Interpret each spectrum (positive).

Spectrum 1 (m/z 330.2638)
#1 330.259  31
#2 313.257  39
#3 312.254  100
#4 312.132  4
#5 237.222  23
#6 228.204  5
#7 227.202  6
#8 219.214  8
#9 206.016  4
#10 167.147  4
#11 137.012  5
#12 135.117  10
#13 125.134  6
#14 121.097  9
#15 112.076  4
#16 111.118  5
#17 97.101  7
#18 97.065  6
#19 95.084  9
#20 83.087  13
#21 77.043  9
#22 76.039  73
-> [M+H]+ of C18H35NO4; a weak lead is 3-hydroxyhexadecanoyl glycine, CCCCCCCCCCCCCC(O)CC(=O)NCC(=O)O or something close to it. This scan alone may not settle the call. Retention time: 6.0 min.
Candidates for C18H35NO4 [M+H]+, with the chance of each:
0.19 3-hydroxyhexadecanoyl glycine, CCCCCCCCCCCCCC(O)CC(=O)NCC(=O)O
0.81 not listed
Annotated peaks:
76.039 C2H6NO2+
97.065 C6H9O+
97.101 C7H13+
135.117 C10H15+ (C8H21NO4 lost)
312.254 C18H34NO3+ (H2O lost)
330.259 C18H36NO4+ precursor

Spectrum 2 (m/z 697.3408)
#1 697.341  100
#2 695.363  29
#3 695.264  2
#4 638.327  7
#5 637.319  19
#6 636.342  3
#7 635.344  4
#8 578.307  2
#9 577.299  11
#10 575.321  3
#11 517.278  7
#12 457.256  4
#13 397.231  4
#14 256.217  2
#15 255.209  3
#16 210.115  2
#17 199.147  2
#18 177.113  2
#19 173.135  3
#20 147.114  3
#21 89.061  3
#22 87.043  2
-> Tentative composition C33H54NaO14+. This scan alone may not settle the call. Retention time: 6.0 min.
Annotated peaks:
87.043 C4H7O2+
199.147 C15H19+
255.209 C19H27+
457.256 C25H38NaO6+
517.278 C27H42NaO8+ (C6H12O6 lost)
636.342 C32H53NaO11+•
697.341 C33H54NaO14+ precursor

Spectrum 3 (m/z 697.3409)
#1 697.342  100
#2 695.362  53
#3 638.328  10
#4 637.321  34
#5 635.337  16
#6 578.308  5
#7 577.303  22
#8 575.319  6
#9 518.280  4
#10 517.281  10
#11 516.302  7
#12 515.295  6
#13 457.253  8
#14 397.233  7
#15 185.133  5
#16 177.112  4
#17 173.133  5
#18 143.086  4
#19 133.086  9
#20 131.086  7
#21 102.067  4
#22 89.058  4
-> Tentative composition C33H54NaO14+. This scan alone may not settle the call. Retention time: 6.0 min.
Annotated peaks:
131.086 C10H11+
185.133 C14H17+
397.233 C23H34NaO4+
457.253 C25H38NaO6+
516.302 C28H45NaO7+•
517.281 C22H45O13+ (C11H9NaO lost)
635.337 C32H52NaO11+ (CH2O3 lost)
637.321 C33H49O12+ (H5NaO2 lost)
697.342 C33H54NaO14+ precursor

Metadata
Organism: Homo sapiens
MS platform: maXis
Preparation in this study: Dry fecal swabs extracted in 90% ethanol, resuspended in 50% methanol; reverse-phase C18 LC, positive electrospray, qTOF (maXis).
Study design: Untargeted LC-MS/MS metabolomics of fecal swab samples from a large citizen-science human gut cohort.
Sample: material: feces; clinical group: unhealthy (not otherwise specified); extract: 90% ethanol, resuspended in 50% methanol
Dataset: AmericanGut3K dataset
